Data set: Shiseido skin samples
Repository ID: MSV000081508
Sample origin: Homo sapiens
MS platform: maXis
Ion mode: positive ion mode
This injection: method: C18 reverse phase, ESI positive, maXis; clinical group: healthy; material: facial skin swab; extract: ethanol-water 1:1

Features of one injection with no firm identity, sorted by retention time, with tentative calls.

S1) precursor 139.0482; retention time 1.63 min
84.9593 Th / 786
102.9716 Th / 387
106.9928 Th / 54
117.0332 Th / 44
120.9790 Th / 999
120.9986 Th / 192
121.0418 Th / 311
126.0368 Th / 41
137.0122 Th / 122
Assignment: Reads as inorganic or metal-containing ion. Estimated probability 0.80.

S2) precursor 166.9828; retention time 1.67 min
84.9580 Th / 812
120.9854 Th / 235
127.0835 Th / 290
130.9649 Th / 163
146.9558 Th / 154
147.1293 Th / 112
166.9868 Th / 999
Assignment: Reads as inorganic or metal-containing ion. This scan alone may not settle the call. Estimated probability 0.66.

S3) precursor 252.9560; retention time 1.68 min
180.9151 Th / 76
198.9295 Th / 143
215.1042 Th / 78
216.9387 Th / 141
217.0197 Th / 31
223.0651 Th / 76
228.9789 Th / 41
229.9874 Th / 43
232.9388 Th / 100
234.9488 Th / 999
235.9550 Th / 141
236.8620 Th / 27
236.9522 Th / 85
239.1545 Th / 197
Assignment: Reads as inorganic or metal-containing ion. This scan alone may not settle the call. Estimated probability 0.74.

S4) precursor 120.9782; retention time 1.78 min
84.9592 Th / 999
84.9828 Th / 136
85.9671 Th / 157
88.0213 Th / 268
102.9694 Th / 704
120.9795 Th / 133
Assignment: Reads as inorganic or metal-containing ion. Estimated probability 0.80.

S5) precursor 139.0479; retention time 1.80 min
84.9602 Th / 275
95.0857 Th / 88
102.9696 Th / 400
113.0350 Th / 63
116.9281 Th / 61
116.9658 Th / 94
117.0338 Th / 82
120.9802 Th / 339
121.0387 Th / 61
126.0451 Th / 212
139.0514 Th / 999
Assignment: Reads as inorganic or metal-containing ion. Estimated probability 0.80.

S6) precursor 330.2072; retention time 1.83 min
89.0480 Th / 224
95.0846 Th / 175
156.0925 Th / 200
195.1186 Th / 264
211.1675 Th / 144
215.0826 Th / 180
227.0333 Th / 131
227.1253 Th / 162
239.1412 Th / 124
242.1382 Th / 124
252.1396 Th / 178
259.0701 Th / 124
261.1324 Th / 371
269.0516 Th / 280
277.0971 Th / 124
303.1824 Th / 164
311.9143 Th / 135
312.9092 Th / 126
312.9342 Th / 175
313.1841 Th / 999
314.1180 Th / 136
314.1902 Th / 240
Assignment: Ion formula probably C20H28NO3+. This scan alone may not settle the call.

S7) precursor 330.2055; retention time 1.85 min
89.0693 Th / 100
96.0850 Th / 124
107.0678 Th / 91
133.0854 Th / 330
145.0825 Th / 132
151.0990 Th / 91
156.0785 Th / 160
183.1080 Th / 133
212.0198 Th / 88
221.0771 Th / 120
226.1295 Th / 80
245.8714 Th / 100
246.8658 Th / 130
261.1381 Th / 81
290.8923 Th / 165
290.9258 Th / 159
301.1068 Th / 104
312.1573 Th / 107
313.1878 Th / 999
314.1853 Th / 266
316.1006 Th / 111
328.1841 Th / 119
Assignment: Ion formula probably C20H28NO3+. This scan alone may not settle the call. Much of the strong signal is not assigned to this ion.

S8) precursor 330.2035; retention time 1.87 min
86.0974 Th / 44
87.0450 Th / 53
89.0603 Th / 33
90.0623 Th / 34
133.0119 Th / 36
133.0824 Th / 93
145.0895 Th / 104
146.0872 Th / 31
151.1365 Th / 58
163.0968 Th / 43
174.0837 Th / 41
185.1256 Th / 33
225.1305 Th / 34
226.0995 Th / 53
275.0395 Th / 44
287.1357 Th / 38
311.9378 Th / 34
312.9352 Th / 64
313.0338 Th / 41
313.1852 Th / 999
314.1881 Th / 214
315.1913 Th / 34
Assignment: Ion formula probably C20H28NO3+. This scan alone may not settle the call. Much of the strong signal is not assigned to this ion.

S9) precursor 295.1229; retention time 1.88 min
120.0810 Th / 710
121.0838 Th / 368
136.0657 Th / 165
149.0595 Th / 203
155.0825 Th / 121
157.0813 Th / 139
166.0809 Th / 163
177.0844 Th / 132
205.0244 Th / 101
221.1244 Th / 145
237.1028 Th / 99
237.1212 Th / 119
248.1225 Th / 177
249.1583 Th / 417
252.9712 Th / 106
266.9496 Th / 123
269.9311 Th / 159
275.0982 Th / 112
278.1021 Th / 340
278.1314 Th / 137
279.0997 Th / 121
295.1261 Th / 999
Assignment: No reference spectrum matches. No formula scored well. Precursor loses C2H2O3 to 221.1244, C5H7NO3 to 166.0809.

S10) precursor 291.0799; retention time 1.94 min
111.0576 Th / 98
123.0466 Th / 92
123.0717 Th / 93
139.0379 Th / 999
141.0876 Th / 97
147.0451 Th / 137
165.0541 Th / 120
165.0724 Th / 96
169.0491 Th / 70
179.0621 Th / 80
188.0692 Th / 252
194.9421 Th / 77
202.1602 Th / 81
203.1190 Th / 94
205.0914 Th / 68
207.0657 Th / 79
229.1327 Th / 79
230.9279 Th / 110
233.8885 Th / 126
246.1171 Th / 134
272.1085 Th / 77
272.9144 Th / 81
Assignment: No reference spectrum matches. Candidate ion formulas, none certain: C14H15N2O3S+ (score 0.49, explains 52%).

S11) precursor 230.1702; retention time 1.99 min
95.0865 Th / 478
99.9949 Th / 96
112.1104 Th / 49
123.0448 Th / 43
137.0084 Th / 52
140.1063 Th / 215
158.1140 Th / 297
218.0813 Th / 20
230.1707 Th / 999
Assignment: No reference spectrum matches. No formula scored well. Fragments with one fitting formula: 95.0865 C7H11+.

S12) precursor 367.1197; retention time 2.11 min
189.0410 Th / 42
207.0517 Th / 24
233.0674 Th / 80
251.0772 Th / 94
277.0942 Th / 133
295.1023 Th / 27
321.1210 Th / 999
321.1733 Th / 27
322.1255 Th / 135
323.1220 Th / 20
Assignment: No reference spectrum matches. Candidate ion formulas, none certain: C14H24O9P+ (score 0.11, explains 93%).

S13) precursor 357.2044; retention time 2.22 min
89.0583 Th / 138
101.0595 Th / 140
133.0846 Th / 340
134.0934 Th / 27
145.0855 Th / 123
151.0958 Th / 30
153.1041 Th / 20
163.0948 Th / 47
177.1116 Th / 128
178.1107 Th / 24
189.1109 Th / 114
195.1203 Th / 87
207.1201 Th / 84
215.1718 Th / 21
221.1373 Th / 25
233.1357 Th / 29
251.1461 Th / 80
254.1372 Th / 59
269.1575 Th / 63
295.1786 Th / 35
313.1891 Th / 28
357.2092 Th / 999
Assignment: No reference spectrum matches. No formula scored well. Fragments with one fitting formula: 153.1041 C8H13N2O+, 89.0583 C4H9O2+. Possible markers: 89.0583 (polyethylene glycol unit).

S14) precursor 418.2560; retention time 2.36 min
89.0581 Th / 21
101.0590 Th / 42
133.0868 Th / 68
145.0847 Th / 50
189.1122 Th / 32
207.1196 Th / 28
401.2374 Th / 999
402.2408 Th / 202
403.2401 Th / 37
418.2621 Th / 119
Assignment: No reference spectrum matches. Candidate ion formulas, none certain: C24H36NO5+ (score 0.10, explains 89%).

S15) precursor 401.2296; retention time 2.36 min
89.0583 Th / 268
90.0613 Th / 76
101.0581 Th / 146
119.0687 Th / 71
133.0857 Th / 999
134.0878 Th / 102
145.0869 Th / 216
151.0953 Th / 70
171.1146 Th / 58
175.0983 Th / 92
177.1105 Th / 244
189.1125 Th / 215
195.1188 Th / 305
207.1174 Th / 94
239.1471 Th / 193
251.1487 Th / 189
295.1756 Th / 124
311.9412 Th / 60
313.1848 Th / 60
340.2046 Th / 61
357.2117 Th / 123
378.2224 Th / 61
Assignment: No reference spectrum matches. Candidate ion formulas, none certain: C19H33N2O7+ (score 0.26, explains 83%). Fragments with one fitting formula: 119.0687 C5H11O3+, 89.0583 C4H9O2+. Possible markers: 89.0583 (polyethylene glycol unit).
